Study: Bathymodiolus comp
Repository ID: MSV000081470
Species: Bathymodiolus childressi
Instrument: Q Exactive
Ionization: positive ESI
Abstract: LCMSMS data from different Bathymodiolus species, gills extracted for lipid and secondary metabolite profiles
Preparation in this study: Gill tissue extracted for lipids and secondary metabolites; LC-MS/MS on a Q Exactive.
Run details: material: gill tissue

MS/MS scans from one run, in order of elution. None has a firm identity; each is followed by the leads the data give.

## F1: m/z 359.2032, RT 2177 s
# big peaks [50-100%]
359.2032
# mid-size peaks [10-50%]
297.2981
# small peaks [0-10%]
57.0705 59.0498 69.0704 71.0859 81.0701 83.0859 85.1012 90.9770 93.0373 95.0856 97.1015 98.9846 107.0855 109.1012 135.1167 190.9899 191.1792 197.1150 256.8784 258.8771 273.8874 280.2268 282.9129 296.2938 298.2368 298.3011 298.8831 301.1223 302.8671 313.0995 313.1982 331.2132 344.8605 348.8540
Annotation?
Mass differences fit CH2O2 to 313.1982. By mass alone: 109.1012 C8H13+, 97.1015 C7H13+, 95.0856 C7H11+, 85.1012 C6H13+, 83.0859 C6H11+, 81.0701 C6H9+, 71.0859 C5H11+, 69.0704 C5H9+, 59.0498 C3H7O+, 57.0705 C4H9+.

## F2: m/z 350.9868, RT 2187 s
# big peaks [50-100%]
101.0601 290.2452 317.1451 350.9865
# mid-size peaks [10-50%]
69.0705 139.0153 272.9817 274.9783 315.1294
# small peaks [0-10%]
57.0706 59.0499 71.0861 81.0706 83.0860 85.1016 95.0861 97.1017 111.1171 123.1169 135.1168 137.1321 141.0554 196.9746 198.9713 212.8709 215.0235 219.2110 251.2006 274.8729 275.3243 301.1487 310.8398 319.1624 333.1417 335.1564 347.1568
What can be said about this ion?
By mass alone: 101.0601 C5H9O2+, 97.1017 C7H13+, 95.0861 C7H11+, 69.0705 C5H9+, 57.0706 C4H9+.

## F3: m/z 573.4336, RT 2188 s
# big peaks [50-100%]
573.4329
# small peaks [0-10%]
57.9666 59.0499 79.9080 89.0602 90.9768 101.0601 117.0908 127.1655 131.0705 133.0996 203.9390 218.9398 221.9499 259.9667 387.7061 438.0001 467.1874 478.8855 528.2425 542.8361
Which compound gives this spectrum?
Best ion formula, uncertain: C30H62NaO8+. This ion alone may not settle the call.

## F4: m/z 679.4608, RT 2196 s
# big peaks [50-100%]
679.4598 [C33H68NaO12+ (precursor)]
# small peaks [0-10%]
59.0498 [C3H7O+] 89.0600 [C4H9O2+] 90.9768 133.0867 [C6H13O3+] 247.2093 320.9139 324.2962 346.1010 371.1916 [C15H31O10+] 426.8849 529.3688 648.2014
Annotation?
Tentatively PPG (11), CC(O)COC(C)COC(C)COC(C)COC(C)COC(C)COC(C)COC(C)COC(C)COC(C)COC(C)CO (C33H68O12, [M+Na]+). Class: Organooxygen compounds. This ion alone may not settle the call. (p = 0.63)

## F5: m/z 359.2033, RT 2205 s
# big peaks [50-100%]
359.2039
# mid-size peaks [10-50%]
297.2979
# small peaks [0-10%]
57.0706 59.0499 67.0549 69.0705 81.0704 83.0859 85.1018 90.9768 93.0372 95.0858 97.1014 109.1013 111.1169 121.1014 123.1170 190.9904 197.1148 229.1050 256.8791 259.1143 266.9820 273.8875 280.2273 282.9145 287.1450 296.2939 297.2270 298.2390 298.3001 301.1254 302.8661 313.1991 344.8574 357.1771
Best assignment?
Mass differences fit CH2O2 to 313.1991. By mass alone: 123.1170 C9H15+, 121.1014 C9H13+, 111.1169 C8H15+, 109.1013 C8H13+, 97.1014 C7H13+, 95.0858 C7H11+, 85.1018 C6H13+, 83.0859 C6H11+, 81.0704 C6H9+, 69.0705 C5H9+, 67.0549 C5H7+.

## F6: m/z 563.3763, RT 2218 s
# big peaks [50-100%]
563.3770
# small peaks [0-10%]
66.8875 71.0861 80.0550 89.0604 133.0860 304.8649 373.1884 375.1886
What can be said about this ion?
The ion is C27H56NaO10+. This ion alone may not settle the call.

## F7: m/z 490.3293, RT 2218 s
# big peaks [50-100%]
318.3156 [C22H40N+] 336.3260 [C22H42NO+]
# mid-size peaks [10-50%]
95.0855 [C7H11+] 319.3177 338.8008 364.7820 416.2885 447.2770 472.3158
# small peaks [0-10%]
57.0705 [C4H9+] 67.0548 69.0704 [C5H9+] 71.0859 81.0701 [C6H9+] 83.0860 89.0599 90.9771 109.1008 121.1009 133.0853 135.1160 155.0103 [C3H8O5P+] 248.2361 266.9585 272.8716 274.8702 336.2869 336.8015 337.3276 340.8008 347.2225 362.7825 385.2075 410.2306 411.2222 446.2689
Which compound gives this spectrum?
Tentatively the lipid LPE O-20:3 (C25H48NO6P, [M+H]+). (p = 0.88)

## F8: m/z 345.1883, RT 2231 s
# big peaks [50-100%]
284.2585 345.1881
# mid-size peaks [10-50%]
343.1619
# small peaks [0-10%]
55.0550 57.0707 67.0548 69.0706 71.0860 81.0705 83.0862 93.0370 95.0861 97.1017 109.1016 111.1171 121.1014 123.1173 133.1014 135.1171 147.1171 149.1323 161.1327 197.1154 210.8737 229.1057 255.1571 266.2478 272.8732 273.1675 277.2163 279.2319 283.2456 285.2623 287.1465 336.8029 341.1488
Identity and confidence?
By mass alone: 97.1017 C7H13+, 95.0861 C7H11+, 83.0862 C6H11+, 81.0705 C6H9+, 69.0706 C5H9+.

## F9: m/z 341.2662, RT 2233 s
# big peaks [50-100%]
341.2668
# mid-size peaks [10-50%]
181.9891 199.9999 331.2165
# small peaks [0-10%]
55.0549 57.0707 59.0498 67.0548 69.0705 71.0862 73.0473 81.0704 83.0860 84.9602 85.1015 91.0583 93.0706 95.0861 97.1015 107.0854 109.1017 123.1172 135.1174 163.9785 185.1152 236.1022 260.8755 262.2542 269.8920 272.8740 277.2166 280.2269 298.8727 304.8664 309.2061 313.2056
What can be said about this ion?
By mass alone: 135.1174 C10H15+, 123.1172 C9H15+, 109.1017 C8H13+, 107.0854 C8H11+, 97.1015 C7H13+, 95.0861 C7H11+, 93.0706 C7H9+, 85.1015 C6H13+, 83.0860 C6H11+, 81.0704 C6H9+, 71.0862 C5H11+, 69.0705 C5H9+, 67.0548 C5H7+, 59.0498 C3H7O+, 55.0549 C4H7+.

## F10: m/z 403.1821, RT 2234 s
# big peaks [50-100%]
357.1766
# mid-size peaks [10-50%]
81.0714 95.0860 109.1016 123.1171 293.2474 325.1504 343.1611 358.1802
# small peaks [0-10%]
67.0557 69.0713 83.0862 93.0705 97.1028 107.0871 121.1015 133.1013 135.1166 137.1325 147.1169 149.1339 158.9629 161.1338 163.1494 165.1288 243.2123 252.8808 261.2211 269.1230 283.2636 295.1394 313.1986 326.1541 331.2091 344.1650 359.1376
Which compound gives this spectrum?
Tentative formulas, best first: C15H31O12+ (65% of fragment height). Mass differences fit C2H4O2 to 343.1611. By mass alone: 123.1171 C9H15+, 109.1016 C8H13+, 95.0860 C7H11+, 83.0862 C6H11+.

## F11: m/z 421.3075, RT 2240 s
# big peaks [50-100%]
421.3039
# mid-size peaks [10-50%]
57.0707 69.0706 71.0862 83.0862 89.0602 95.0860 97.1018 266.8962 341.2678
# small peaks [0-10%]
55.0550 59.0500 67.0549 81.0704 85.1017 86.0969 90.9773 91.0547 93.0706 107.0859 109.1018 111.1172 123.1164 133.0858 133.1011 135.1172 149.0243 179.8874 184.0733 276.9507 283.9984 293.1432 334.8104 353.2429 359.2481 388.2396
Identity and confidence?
By mass alone: 135.1172 C10H15+, 133.1011 C10H13+, 111.1172 C8H15+, 109.1018 C8H13+, 107.0859 C8H11+, 97.1018 C7H13+, 95.0860 C7H11+, 93.0706 C7H9+, 91.0547 C7H7+, 89.0602 C4H9O2+, 86.0969 C5H12N+, 85.1017 C6H13+, 83.0862 C6H11+, 81.0704 C6H9+, 71.0862 C5H11+, 69.0706 C5H9+, 67.0549 C5H7+. Commonly read as 91.0547 (benzyl or tropylium), 89.0602 (polyethylene glycol unit), though other structures fit.

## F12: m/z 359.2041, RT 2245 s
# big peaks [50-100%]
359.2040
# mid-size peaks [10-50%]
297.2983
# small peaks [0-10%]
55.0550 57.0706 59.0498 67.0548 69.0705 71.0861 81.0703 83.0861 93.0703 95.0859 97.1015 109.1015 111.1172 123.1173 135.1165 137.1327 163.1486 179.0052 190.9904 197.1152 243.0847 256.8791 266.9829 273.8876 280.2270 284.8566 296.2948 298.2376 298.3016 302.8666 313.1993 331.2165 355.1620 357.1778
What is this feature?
Mass differences fit CH2O2 to 313.1993. By mass alone: 137.1327 C10H17+, 123.1173 C9H15+, 111.1172 C8H15+, 109.1015 C8H13+, 97.1015 C7H13+, 95.0859 C7H11+, 83.0861 C6H11+, 81.0703 C6H9+, 71.0861 C5H11+, 69.0705 C5H9+, 59.0498 C3H7O+, 57.0706 C4H9+.

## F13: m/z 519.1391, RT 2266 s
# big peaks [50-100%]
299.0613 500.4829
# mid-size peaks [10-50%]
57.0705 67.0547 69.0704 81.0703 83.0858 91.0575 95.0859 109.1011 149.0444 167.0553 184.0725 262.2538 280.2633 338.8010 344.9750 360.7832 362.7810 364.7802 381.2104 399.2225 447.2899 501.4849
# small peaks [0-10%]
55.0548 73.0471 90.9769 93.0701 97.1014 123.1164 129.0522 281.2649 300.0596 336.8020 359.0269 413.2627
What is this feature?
Reads as metal adduct ion. (p = 0.80)

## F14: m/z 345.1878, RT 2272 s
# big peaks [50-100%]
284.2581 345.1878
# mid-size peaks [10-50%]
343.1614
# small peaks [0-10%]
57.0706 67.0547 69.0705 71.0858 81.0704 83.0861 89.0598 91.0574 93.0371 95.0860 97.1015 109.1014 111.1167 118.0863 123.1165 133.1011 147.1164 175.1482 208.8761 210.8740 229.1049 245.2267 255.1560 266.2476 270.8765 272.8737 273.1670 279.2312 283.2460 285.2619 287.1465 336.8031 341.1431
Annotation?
By mass alone: 109.1014 C8H13+, 97.1015 C7H13+, 95.0860 C7H11+, 83.0861 C6H11+, 81.0704 C6H9+, 69.0705 C5H9+.

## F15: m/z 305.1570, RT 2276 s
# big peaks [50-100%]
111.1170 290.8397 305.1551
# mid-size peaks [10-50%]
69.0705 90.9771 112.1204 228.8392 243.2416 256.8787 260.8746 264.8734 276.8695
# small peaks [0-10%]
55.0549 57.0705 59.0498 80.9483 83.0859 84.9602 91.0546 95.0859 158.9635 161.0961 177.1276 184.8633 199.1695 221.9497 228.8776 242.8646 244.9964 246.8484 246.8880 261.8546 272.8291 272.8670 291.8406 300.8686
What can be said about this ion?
By mass alone: 161.0961 C11H13O+, 111.1170 C8H15+, 91.0546 C7H7+, 69.0705 C5H9+, 59.0498 C3H7O+, 57.0705 C4H9+.
